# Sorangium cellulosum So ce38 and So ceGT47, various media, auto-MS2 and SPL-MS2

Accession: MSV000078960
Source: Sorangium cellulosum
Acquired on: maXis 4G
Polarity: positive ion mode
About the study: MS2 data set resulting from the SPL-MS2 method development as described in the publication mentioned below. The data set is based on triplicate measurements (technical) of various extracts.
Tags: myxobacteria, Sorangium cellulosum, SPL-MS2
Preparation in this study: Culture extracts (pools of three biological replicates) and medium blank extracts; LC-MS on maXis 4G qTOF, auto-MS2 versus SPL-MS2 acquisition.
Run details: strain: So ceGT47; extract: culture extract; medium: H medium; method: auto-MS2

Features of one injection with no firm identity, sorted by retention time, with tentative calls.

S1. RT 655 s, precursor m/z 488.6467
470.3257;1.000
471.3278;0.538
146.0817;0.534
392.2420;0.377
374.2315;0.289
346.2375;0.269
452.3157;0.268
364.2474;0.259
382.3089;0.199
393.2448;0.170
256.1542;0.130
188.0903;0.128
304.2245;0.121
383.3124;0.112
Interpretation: By mass alone: 146.0817 C6H12NO3+.

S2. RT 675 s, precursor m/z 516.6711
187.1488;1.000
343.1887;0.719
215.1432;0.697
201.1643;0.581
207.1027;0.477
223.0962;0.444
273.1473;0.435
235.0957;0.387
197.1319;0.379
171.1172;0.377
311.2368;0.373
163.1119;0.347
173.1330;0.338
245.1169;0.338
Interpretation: By mass alone: 173.1330 C13H17+, 171.1172 C13H15+.

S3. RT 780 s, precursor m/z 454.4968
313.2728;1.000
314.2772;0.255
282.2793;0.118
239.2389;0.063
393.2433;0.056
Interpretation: Ion formula probably C30H64NO+. Some main peaks are unassigned, so the spectrum may be mixed.

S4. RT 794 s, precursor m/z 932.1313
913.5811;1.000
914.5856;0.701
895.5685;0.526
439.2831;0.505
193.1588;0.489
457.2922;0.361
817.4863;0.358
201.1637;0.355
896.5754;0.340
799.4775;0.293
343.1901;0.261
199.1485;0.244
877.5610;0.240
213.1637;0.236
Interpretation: No confident match or formula.

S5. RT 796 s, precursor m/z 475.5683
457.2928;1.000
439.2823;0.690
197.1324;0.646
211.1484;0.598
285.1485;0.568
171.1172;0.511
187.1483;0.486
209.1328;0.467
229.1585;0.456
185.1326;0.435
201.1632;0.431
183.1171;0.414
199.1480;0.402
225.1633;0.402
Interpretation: By mass alone: 171.1172 C13H15+.

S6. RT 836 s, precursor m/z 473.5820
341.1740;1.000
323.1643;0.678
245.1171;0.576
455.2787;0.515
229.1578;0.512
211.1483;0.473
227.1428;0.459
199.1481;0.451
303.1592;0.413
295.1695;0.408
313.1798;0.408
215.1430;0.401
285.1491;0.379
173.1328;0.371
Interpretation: By mass alone: 173.1328 C13H17+.

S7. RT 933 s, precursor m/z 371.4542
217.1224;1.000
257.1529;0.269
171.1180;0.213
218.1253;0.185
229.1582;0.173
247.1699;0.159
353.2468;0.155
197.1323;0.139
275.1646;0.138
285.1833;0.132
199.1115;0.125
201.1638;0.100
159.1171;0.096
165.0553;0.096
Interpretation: By mass alone: 171.1180 C13H15+, 159.1171 C12H15+.

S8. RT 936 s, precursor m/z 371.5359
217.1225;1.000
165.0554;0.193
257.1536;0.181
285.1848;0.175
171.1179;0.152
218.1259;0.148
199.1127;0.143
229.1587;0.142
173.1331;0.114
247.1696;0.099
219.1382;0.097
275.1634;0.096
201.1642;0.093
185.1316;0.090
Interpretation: By mass alone: 171.1179 C13H15+.

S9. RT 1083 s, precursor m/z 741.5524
600.5322;1.000
601.5350;0.479
602.5482;0.426 = C39H72NO3+
582.5209;0.397
376.3192;0.286 = C24H42NO2+
285.2567;0.254 = C21H33+
564.5118;0.179
583.5237;0.170
302.2832;0.152 = C21H36N+
377.3253;0.085
509.4922;0.075
565.5145;0.074
358.3102;0.070 = C24H40NO+
603.5506;0.069
Interpretation: Ion formula probably C41H78N2O7P+. Estimated probability 0.61.

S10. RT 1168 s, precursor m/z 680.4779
551.3270;1.000 = C34H48O4P+
607.3893;0.919 = C38H56O4P+ loss of C4H11N
663.4516;0.717 = C42H64O4P+ loss of NH3
495.2642;0.664 = C30H40O4P+
664.4548;0.340
608.3928;0.295
496.2682;0.280
552.3293;0.245
665.4585;0.115
609.3945;0.104
553.3351;0.097
439.2014;0.073 = C26H32O4P+
505.4591;0.062
536.5110;0.046
Interpretation: Likely Tris(2,4-di-tert-butylphenyl)phosphate, CC(C)(C)c1ccc(OP(=O)(Oc2ccc(C(C)(C)C)cc2C(C)(C)C)Oc2ccc(C(C)(C)C)cc2C(C)(C)C)c(C(C)(C)C)c1 (C42H63O4P, [M+NH4]+). Likely class: Organic phosphoric acids and derivatives. Estimated probability 0.74.
Possible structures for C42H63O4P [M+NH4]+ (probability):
  Tris(2,4-di-tert-butylphenyl)phosphate, CC(C)(C)c1ccc(OP(=O)(Oc2ccc(C(C)(C)C)cc2C(C)(C)C)Oc2ccc(C(C)(C)C)cc2C(C)(C)C)c(C(C)(C)C)c1: 0.74
  none of these: 0.26
